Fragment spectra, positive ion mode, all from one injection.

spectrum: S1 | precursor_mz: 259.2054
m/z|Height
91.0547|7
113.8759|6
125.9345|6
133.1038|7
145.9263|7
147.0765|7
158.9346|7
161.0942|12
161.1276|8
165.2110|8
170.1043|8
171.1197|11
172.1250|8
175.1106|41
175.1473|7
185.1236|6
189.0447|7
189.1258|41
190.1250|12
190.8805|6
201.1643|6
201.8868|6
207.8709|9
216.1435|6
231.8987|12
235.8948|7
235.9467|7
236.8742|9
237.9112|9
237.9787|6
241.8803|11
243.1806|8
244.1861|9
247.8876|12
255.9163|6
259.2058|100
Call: Tentatively Tonalide, CC(=O)c1cc2c(cc1C)C(C)(C)C(C)CC2(C)C (C18H26O, [M+H]+). Observed at 600 s.

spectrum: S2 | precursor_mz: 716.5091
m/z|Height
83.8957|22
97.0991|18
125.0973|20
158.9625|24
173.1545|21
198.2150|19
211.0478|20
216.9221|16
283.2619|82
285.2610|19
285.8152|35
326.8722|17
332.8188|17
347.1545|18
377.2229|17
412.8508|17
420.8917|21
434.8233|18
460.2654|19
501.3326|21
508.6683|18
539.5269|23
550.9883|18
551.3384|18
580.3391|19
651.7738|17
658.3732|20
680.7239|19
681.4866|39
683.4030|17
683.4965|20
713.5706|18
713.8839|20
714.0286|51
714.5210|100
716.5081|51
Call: By mass alone: 173.1545 C10H21O2+, 125.0973 C8H13O+. No confident formula. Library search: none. Observed at 592 s.

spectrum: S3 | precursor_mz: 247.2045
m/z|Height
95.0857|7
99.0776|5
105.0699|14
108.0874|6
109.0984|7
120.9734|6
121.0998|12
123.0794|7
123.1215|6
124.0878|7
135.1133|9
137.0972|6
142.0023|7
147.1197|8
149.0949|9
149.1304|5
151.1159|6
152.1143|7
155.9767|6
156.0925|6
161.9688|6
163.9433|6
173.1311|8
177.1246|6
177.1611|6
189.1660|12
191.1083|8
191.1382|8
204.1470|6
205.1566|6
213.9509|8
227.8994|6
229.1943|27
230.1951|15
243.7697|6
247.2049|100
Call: Tentative composition C17H27O+. Observed at 599 s.

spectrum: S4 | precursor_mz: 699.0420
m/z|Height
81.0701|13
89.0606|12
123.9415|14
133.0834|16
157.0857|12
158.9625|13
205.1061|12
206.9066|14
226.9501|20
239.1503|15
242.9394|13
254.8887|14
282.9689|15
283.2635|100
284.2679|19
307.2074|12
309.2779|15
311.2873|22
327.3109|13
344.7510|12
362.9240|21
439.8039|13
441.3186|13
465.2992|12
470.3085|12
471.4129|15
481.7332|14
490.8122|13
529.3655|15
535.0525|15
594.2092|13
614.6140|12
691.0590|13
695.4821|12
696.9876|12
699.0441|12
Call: By mass alone: 89.0606 C4H9O2+, 81.0701 C6H9+. No confident formula. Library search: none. Observed at 584 s.

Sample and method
Study organism: Homo sapiens
Instrument: maXis
Method: UPLC-Q-TOF maXis positive mode
Material: personal beauty product
Dataset: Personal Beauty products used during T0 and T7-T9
